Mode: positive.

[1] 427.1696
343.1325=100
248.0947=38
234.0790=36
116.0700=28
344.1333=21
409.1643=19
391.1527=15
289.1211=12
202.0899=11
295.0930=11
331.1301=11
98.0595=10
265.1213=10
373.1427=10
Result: Mass differences fit C6H10O5 to 265.1213. Low-mass fragments fit 116.0700 C5H10NO2+. Retention 112 s.

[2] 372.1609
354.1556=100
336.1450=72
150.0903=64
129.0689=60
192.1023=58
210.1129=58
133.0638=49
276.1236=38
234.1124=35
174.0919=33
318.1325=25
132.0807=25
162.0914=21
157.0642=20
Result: Tentative formulas, best first: C17H26NO8+ (score 0.33, explains 93%). Mass differences fit 3 H2O to 318.1325. Retention 106 s.

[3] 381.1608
144.0803=100
202.0857=54 "C12H12NO2+"
156.0802=28 "C11H10N+"
146.0960=20 "C10H12N+"
290.1385=20 "C16H20NO4+ (loss of C2H5NO3)"
146.0594=18 "C9H8NO+"
158.0966=15 "C11H12N+"
170.0965=12 "C12H12N+"
145.0832=11
218.0657=9 "C8H12NO6+"
243.1124=9 "C14H15N2O2+"
203.0899=8
184.0755=8 "C12H10NO+"
117.0567=5
Result: Ion C18H25N2O7+, likely [M+H]+ of C18H24N2O7; structure open. Estimated probability 0.90. Retention 119 s.

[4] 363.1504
144.0808=100
202.0868=79 "C12H12NO2+"
156.0809=55 "C11H10N+"
146.0959=45 "C10H12N+"
253.1546=44
144.0630=40 "C6H10NO3+"
146.0588=37 "C9H8NO+"
158.0955=37 "C11H12N+"
130.0657=29 "C9H8N+"
170.0957=27 "C12H12N+"
116.0679=24
137.0654=19
131.0491=17 "C9H7O+"
185.0702=17 "C11H9N2O+"
Result: Best ion formula, uncertain: C18H23N2O6+. Another ion of the same compound would help confirm this. Estimated probability 0.61. Retention 199 s.

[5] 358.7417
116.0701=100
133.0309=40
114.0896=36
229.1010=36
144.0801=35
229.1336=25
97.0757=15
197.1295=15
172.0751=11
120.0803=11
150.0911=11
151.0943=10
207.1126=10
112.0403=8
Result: Low-mass fragments fit 116.0701 C5H10NO2+, 112.0403 C5H6NO2+. Retention 268 s.

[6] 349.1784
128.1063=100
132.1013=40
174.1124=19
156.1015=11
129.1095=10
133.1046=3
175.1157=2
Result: Tentative formulas, best first: C15H29N2O5S+ (score 0.09, explains 90%). Retention 239 s.

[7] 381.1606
144.0803=100
202.0860=55 "C12H12NO2+"
290.1388=23 "C16H20NO4+ (loss of C2H5NO3)"
156.0804=22 "C11H10N+"
146.0955=18 "C10H12N+"
146.0596=14 "C9H8NO+"
158.0964=13 "C11H12N+"
170.0963=12 "C12H12N+"
145.0830=10
243.1128=10 "C14H15N2O2+"
218.0661=8 "C8H12NO6+"
184.0754=7 "C12H10NO+"
363.1556=7 "C18H23N2O6+ (loss of H2O)"
203.0890=6
Result: Ion C18H25N2O7+, likely [M+H]+ of C18H24N2O7; structure open. Estimated probability 0.90. Retention 152 s.

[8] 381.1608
144.0803=100
202.0858=26 "C12H12NO2+"
290.1385=24 "C16H20NO4+ (loss of C2H5NO3)"
146.0956=21 "C10H12N+"
170.0962=16 "C12H12N+"
156.0805=15 "C11H10N+"
158.0959=11 "C11H12N+"
243.1125=11 "C14H15N2O2+"
145.0831=9
218.0662=7 "C8H12NO6+"
363.1551=6 "C18H23N2O6+ (loss of H2O)"
146.0597=6 "C9H8NO+"
272.1288=5 "C16H18NO3+"
182.0958=5 "C13H12N+"
Result: Ion C18H25N2O7+, likely [M+H]+ of C18H24N2O7; structure open. Estimated probability 0.90. Retention 198 s.

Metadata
Species: Photorhabdus or Xenorhabdus
Instrument: impact
Preparation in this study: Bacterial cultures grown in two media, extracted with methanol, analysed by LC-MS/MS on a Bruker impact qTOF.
Method: Bruker impact qTOF LC-MS/MS
Material: bacterial culture extract
Extract: methanol
Study: PhotoXeno Thai screen
Tags: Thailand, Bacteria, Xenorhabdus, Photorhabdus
